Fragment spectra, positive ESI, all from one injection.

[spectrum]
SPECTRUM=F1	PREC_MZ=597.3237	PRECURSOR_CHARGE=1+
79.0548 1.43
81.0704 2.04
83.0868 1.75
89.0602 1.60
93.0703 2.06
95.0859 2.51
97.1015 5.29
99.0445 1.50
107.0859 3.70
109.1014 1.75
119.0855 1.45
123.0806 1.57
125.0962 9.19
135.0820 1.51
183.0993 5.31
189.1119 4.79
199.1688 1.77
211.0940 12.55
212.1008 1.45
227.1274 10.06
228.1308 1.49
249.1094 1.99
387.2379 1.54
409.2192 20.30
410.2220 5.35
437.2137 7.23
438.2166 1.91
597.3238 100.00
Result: Best ion formula, uncertain: C29H50NaO11+. It comes off at 4.8 min.
Fragment ions: 79.0548 = C6H7+ | 81.0704 = C6H9+ | 89.0602 = C4H9O2+ | 93.0703 = C7H9+ | 95.0859 = C7H11+ | 97.1015 = C7H13+ | 99.0445 = C5H7O2+ | 107.0859 = C8H11+ | 109.1014 = C8H13+ | 119.0855 = C9H11+ | 123.0806 = C8H11O+ | 125.0962 = C8H13O+ | 183.0993 = C8H16NaO3+ | 189.1119 = C9H17O4+ | 199.1688 = C12H23O2+ | 211.0940 = C9H16NaO4+ | 227.1274 = C12H19O4+ | 249.1094 = C12H18NaO4+ | 387.2379 = C20H35O7+ | 409.2192 = C20H34NaO7+ | 437.2137 = C21H34NaO8+ | 597.3238 = C29H50NaO11+ precursor

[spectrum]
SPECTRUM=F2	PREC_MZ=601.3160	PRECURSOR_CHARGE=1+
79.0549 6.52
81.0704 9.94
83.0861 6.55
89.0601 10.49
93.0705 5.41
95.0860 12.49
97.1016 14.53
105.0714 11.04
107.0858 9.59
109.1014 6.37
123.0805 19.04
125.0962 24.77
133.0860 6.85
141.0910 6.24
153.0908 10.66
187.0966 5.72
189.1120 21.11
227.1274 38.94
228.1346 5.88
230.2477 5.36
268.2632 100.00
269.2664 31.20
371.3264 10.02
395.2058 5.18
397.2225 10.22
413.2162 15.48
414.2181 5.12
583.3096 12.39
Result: Low-mass fragments fit 141.0910 C8H13O2+, 133.0860 C6H13O3+, 125.0962 C8H13O+, 123.0805 C8H11O+, 109.1014 C8H13+, 107.0858 C8H11+, 97.1016 C7H13+, 95.0860 C7H11+, 93.0705 C7H9+, 89.0601 C4H9O2+, 83.0861 C6H11+, 81.0704 C6H9+, 79.0549 C6H7+. Formula: undetermined. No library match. It comes off at 4.8 min.

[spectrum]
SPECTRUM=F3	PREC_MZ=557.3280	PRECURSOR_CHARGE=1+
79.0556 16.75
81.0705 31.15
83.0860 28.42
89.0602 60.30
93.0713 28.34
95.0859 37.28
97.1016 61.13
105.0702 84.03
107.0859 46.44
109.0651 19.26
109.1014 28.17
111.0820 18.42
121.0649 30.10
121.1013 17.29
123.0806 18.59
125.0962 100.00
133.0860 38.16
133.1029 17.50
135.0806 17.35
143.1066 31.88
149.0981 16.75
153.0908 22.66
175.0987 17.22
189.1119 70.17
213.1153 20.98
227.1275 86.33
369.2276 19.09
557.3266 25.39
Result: Low-mass fragments fit 143.1066 C8H15O2+, 135.0806 C9H11O+, 133.0860 C6H13O3+, 125.0962 C8H13O+, 123.0806 C8H11O+, 121.1013 C9H13+, 121.0649 C8H9O+, 109.1014 C8H13+, 109.0651 C7H9O+, 107.0859 C8H11+, 105.0702 C8H9+, 97.1016 C7H13+, 95.0859 C7H11+, 89.0602 C4H9O2+, 83.0860 C6H11+, 81.0705 C6H9+. Commonly read as 133.0860 (polyethylene glycol unit), 89.0602 (polyethylene glycol unit), though other structures fit. Formula: undetermined. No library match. It comes off at 4.8 min.

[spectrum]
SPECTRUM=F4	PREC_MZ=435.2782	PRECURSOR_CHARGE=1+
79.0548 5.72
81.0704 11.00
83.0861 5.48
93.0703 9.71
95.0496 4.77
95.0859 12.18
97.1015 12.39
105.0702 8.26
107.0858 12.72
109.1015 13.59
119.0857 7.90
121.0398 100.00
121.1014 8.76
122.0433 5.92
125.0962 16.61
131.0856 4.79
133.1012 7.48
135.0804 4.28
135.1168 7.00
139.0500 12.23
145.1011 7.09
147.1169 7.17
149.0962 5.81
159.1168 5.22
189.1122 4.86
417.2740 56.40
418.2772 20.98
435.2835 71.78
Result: Low-mass fragments fit 159.1168 C12H15+, 149.0962 C10H13O+, 147.1169 C11H15+, 145.1011 C11H13+, 139.0500 C6H7N2O2+, 135.1168 C10H15+, 133.1012 C10H13+, 125.0962 C8H13O+, 121.1014 C9H13+, 119.0857 C9H11+, 109.1015 C8H13+, 107.0858 C8H11+, 105.0702 C8H9+, 97.1015 C7H13+, 95.0859 C7H11+, 93.0703 C7H9+, 83.0861 C6H11+, 81.0704 C6H9+, 79.0548 C6H7+. Formula: undetermined. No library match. It comes off at 4.9 min.

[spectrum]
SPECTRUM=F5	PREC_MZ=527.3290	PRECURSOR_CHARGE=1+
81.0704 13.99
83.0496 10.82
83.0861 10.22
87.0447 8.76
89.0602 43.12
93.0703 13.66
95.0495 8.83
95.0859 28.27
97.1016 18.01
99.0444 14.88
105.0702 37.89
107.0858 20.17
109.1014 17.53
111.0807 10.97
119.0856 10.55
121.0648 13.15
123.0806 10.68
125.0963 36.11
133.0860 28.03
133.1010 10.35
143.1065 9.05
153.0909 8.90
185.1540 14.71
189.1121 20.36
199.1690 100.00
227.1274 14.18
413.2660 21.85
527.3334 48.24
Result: Low-mass fragments fit 143.1065 C8H15O2+, 133.1010 C10H13+, 133.0860 C6H13O3+, 125.0963 C8H13O+, 123.0806 C8H11O+, 121.0648 C8H9O+, 119.0856 C9H11+, 111.0807 C7H11O+, 109.1014 C8H13+, 107.0858 C8H11+, 105.0702 C8H9+, 99.0444 C5H7O2+, 97.1016 C7H13+, 95.0859 C7H11+, 95.0495 C6H7O+, 93.0703 C7H9+, 89.0602 C4H9O2+, 87.0447 C4H7O2+, 83.0861 C6H11+, 83.0496 C5H7O+, 81.0704 C6H9+. Commonly read as 133.0860 (polyethylene glycol unit), 89.0602 (polyethylene glycol unit), though other structures fit. Formula: undetermined. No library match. It comes off at 4.9 min.

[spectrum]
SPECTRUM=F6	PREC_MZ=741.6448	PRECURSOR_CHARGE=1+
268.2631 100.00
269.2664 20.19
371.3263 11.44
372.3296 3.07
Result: Best ion formula, uncertain: C42H85N4O6+. It comes off at 4.9 min.
Fragment ions: 268.2631 = C17H34NO+ | 371.3263 = C21H43N2O3+
Structure candidates for C21H42N2O3 [2M+H]+, most likely first: Myristamidopropyl betaine, CCCCCCCCCCCCCC(=O)NCCC[N+](C)(C)CC(=O)[O-] (0.30) | other (0.70)

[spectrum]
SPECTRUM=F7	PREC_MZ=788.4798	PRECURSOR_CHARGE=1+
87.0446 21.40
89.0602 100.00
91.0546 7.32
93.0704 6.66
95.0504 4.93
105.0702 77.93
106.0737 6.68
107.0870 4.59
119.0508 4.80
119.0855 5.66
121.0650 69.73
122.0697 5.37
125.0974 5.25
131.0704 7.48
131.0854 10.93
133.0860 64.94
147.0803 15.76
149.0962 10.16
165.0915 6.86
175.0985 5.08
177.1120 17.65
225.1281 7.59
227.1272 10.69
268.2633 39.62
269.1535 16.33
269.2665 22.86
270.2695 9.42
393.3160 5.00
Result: Best ion formula, uncertain: C40H70NO14+. It comes off at 4.9 min.
Fragment ions: 87.0446 = C4H7O2+ | 89.0602 = C4H9O2+ | 91.0546 = C7H7+ | 93.0704 = C7H9+ | 105.0702 = C8H9+ | 119.0855 = C9H11+ | 121.0650 = C8H9O+ | 131.0704 = C6H11O3+ | 131.0854 = C10H11+ | 133.0860 = C6H13O3+ | 147.0803 = C10H11O+ | 149.0962 = C10H13O+ | 165.0915 = C10H13O2+ | 177.1120 = C8H17O4+ | 225.1281 = C16H17O+ | 227.1272 = C12H19O4+ | 268.2633 = C17H34NO+ | 269.1535 = C18H21O2+ | 393.3160 = C28H41O+

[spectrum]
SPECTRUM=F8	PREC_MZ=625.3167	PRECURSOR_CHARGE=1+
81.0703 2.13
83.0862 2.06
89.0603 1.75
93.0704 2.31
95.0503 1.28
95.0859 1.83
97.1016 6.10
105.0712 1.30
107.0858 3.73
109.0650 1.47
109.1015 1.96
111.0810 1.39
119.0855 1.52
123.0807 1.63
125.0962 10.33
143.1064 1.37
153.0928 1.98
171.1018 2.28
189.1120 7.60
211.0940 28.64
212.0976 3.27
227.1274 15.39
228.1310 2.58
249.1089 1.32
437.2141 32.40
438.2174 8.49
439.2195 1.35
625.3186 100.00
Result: Best ion formula, uncertain: C30H50NaO12+. It comes off at 4.9 min.
Fragment ions: 81.0703 = C6H9+ | 83.0862 = C6H11+ | 89.0603 = C4H9O2+ | 93.0704 = C7H9+ | 95.0859 = C7H11+ | 97.1016 = C7H13+ | 107.0858 = C8H11+ | 109.0650 = C7H9O+ | 109.1015 = C8H13+ | 111.0810 = C7H11O+ | 119.0855 = C9H11+ | 123.0807 = C8H11O+ | 125.0962 = C8H13O+ | 143.1064 = C8H15O2+ | 171.1018 = C9H15O3+ | 189.1120 = C9H17O4+ | 211.0940 = C9H16NaO4+ | 227.1274 = C12H19O4+ | 437.2141 = C21H34NaO8+ | 625.3186 = C30H50NaO12+ precursor

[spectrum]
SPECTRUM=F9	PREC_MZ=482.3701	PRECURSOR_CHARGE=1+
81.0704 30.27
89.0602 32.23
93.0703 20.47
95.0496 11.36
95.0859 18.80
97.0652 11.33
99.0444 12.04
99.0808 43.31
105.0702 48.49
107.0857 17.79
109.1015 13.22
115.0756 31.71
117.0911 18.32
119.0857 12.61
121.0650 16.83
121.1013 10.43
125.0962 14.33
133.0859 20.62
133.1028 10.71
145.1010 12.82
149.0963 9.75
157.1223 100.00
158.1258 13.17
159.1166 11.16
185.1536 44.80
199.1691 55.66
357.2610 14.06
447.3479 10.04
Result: Low-mass fragments fit 159.1166 C12H15+, 157.1223 C9H17O2+, 149.0963 C10H13O+, 145.1010 C11H13+, 133.0859 C6H13O3+, 125.0962 C8H13O+, 121.1013 C9H13+, 121.0650 C8H9O+, 119.0857 C9H11+, 117.0911 C6H13O2+, 115.0756 C6H11O2+, 109.1015 C8H13+, 107.0857 C8H11+, 105.0702 C8H9+, 99.0808 C6H11O+, 99.0444 C5H7O2+, 97.0652 C6H9O+, 95.0859 C7H11+, 95.0496 C6H7O+, 93.0703 C7H9+, 89.0602 C4H9O2+, 81.0704 C6H9+. Commonly read as 133.0859 (polyethylene glycol unit), 89.0602 (polyethylene glycol unit), though other structures fit. Candidate ion formulas, none certain: C24H52NO8+ 0.31. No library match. It comes off at 4.9 min.

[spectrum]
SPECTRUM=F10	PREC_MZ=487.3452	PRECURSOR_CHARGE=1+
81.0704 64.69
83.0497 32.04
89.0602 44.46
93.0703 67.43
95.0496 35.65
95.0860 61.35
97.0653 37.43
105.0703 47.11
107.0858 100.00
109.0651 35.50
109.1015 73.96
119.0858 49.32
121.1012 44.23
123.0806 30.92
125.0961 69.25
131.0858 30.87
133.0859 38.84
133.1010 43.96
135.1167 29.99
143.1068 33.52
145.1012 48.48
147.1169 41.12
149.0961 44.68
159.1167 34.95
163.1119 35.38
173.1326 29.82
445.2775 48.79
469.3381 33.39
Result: Low-mass fragments fit 173.1326 C13H17+, 163.1119 C11H15O+, 159.1167 C12H15+, 149.0961 C10H13O+, 147.1169 C11H15+, 145.1012 C11H13+, 143.1068 C8H15O2+, 135.1167 C10H15+, 133.1010 C10H13+, 133.0859 C6H13O3+, 131.0858 C10H11+, 125.0961 C8H13O+, 123.0806 C8H11O+, 121.1012 C9H13+, 119.0858 C9H11+, 109.1015 C8H13+, 109.0651 C7H9O+, 107.0858 C8H11+, 105.0703 C8H9+, 97.0653 C6H9O+, 95.0860 C7H11+, 95.0496 C6H7O+, 93.0703 C7H9+, 89.0602 C4H9O2+, 83.0497 C5H7O+, 81.0704 C6H9+. Commonly read as 133.0859 (polyethylene glycol unit), 89.0602 (polyethylene glycol unit), though other structures fit. Formula: undetermined. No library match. It comes off at 4.9 min.

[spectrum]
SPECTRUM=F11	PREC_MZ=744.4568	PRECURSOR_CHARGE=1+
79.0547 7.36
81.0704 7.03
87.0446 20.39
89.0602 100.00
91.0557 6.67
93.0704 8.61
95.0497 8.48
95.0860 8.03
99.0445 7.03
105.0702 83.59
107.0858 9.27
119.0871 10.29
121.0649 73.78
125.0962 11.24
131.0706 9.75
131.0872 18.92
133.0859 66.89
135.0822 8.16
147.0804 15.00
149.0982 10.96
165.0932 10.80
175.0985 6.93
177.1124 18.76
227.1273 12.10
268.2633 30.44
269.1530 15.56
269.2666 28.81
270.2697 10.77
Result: Best ion formula, uncertain: C38H66NO13+. It comes off at 4.9 min.
Fragment ions: 79.0547 = C6H7+ | 81.0704 = C6H9+ | 87.0446 = C4H7O2+ | 89.0602 = C4H9O2+ | 93.0704 = C7H9+ | 95.0497 = C6H7O+ | 95.0860 = C7H11+ | 99.0445 = C5H7O2+ | 105.0702 = C8H9+ | 107.0858 = C8H11+ | 121.0649 = C8H9O+ | 125.0962 = C8H13O+ | 131.0706 = C6H11O3+ | 133.0859 = C6H13O3+ | 147.0804 = C10H11O+ | 177.1124 = C8H17O4+ | 227.1273 = C12H19O4+ | 268.2633 = C17H34NO+ | 269.1530 = C18H21O2+

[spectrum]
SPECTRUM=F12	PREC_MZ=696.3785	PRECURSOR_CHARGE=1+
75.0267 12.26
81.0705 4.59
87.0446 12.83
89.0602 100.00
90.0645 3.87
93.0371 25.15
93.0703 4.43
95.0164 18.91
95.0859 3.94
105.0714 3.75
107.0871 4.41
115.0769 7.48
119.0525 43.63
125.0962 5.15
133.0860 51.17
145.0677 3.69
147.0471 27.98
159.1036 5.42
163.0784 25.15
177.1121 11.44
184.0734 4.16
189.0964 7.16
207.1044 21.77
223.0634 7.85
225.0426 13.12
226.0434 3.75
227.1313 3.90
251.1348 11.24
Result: Low-mass fragments fit 133.0860 C6H13O3+, 125.0962 C8H13O+, 89.0602 C4H9O2+, 87.0446 C4H7O2+. Commonly read as 133.0860 (polyethylene glycol unit), 89.0602 (polyethylene glycol unit), though other structures fit. Candidate ion formulas, none certain: C36H58NO10S+ 0.16. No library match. It comes off at 4.9 min.

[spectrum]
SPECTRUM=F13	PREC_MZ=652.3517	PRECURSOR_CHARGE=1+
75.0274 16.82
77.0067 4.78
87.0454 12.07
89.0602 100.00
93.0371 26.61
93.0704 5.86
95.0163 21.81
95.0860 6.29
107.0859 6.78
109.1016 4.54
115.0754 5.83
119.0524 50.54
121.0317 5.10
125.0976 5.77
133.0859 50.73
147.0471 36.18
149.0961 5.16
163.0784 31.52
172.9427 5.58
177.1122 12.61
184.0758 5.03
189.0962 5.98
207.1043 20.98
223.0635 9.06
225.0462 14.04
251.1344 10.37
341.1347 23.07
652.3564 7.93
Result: Best ion formula, uncertain: C30H54NO14+. This spectrum alone may not be enough to confirm it. It comes off at 4.9 min.

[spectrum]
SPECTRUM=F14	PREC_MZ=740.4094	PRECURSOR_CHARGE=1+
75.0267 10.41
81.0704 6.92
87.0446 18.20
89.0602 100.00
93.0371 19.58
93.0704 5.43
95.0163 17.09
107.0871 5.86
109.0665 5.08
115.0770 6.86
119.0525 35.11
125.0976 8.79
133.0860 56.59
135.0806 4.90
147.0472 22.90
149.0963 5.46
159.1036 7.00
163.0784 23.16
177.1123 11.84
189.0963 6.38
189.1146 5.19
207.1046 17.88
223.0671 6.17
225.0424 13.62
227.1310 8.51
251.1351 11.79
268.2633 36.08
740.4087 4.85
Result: Low-mass fragments fit 149.0963 C10H13O+, 133.0860 C6H13O3+, 93.0704 C7H9+, 89.0602 C4H9O2+, 87.0446 C4H7O2+, 81.0704 C6H9+. Commonly read as 133.0860 (polyethylene glycol unit), 89.0602 (polyethylene glycol unit), though other structures fit. Formula: undetermined. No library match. It comes off at 4.9 min.

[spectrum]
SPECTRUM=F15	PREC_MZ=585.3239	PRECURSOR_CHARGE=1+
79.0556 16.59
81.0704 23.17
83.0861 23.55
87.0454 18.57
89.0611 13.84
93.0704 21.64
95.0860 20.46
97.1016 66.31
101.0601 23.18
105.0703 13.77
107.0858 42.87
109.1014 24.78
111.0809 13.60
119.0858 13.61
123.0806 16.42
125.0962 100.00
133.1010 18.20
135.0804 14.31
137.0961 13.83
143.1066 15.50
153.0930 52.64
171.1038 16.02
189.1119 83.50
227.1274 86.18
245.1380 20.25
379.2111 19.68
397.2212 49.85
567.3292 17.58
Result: Low-mass fragments fit 143.1066 C8H15O2+, 137.0961 C9H13O+, 135.0804 C9H11O+, 133.1010 C10H13+, 125.0962 C8H13O+, 123.0806 C8H11O+, 119.0858 C9H11+, 111.0809 C7H11O+, 109.1014 C8H13+, 107.0858 C8H11+, 105.0703 C8H9+, 101.0601 C5H9O2+, 97.1016 C7H13+, 95.0860 C7H11+, 93.0704 C7H9+, 83.0861 C6H11+, 81.0704 C6H9+. Formula: undetermined. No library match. It comes off at 4.9 min.

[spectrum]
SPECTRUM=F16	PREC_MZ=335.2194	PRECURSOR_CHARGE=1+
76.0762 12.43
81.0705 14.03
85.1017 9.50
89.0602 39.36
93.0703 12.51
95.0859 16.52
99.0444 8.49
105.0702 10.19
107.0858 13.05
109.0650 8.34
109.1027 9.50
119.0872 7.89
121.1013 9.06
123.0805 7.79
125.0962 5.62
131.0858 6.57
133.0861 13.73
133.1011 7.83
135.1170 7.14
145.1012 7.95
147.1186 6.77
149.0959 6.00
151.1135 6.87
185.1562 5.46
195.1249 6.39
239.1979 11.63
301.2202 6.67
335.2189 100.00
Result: Best ion formula, uncertain: C18H32NaO4+. It comes off at 4.9 min.
Fragment ions: 81.0705 = C6H9+ | 85.1017 = C6H13+ | 93.0703 = C7H9+ | 95.0859 = C7H11+ | 99.0444 = C5H7O2+ | 105.0702 = C8H9+ | 107.0858 = C8H11+ | 109.0650 = C7H9O+ | 121.1013 = C9H13+ | 123.0805 = C8H11O+ | 125.0962 = C8H13O+ | 131.0858 = C10H11+ | 133.1011 = C10H13+ | 135.1170 = C10H15+ | 145.1012 = C11H13+ | 149.0959 = C10H13O+ | 239.1979 = C13H28NaO2+ (loss of C5H4O2) | 335.2189 = C18H32NaO4+ precursor

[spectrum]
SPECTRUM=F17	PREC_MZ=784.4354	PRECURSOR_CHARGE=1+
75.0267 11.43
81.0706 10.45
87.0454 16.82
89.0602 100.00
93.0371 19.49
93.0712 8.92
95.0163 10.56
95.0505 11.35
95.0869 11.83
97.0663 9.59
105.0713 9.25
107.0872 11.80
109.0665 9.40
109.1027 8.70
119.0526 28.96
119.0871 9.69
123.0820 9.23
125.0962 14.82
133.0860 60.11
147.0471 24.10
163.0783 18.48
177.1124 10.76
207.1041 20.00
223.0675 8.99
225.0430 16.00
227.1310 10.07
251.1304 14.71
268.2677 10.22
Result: Low-mass fragments fit 133.0860 C6H13O3+, 125.0962 C8H13O+, 89.0602 C4H9O2+, 81.0706 C6H9+. Commonly read as 133.0860 (polyethylene glycol unit), 89.0602 (polyethylene glycol unit), though other structures fit. Formula: undetermined. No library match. It comes off at 4.9 min.

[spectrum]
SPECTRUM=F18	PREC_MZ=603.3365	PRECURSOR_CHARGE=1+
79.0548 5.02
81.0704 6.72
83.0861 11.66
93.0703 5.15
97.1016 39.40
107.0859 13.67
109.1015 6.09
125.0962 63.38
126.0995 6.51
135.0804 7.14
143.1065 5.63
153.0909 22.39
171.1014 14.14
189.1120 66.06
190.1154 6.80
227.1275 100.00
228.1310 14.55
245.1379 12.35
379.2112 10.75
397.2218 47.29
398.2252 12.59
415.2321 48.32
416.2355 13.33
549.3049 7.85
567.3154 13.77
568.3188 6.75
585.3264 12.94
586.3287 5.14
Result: Best ion formula, uncertain: C30H51O12+. It comes off at 4.9 min.
Fragment ions: 79.0548 = C6H7+ | 81.0704 = C6H9+ | 83.0861 = C6H11+ | 93.0703 = C7H9+ | 97.1016 = C7H13+ | 107.0859 = C8H11+ | 109.1015 = C8H13+ | 125.0962 = C8H13O+ | 135.0804 = C9H11O+ | 143.1065 = C8H15O2+ | 153.0909 = C9H13O2+ | 171.1014 = C9H15O3+ | 189.1120 = C9H17O4+ | 227.1275 = C12H19O4+ | 245.1379 = C12H21O5+ | 379.2112 = C21H31O6+ | 397.2218 = C21H33O7+ | 415.2321 = C21H35O8+ | 549.3049 = C30H45O9+ (loss of 3 H2O) | 567.3154 = C30H47O10+ (loss of 2 H2O) | 585.3264 = C30H49O11+ (loss of H2O)

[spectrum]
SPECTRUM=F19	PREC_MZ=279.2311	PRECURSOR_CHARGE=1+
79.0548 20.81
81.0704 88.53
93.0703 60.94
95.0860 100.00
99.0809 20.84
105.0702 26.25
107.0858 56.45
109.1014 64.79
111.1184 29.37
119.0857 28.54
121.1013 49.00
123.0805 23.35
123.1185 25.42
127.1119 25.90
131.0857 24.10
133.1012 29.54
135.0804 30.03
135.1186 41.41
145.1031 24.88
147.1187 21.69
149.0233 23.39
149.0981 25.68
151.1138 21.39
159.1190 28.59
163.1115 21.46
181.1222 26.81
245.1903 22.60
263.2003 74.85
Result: Candidate ion formulas, none certain: C18H31O2+ 0.83. If C18H31O2+: fragments: 263.2003 C17H27O2+, 245.1903 C17H25O+, 181.1222 C11H17O2+, 163.1115 C11H15O+, 135.0804 C9H11O+, 133.1012 C10H13+, 131.0857 C10H11+, 127.1119 C8H15O+, 123.0805 C8H11O+, 121.1013 C9H13+, 119.0857 C9H11+, 109.1014 C8H13+, 107.0858 C8H11+, 105.0702 C8H9+, 99.0809 C6H11O+, 95.0860 C7H11+, 93.0703 C7H9+, 81.0704 C6H9+, 79.0548 C6H7+. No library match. It comes off at 4.9 min.

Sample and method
Listed for the study as a whole: Homo sapiens, environmental samples
Mass spectrometer: Orbitrap (Q-Exactive)
Preparation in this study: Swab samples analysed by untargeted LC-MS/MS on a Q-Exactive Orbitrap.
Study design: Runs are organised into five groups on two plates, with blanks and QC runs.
Material: swab
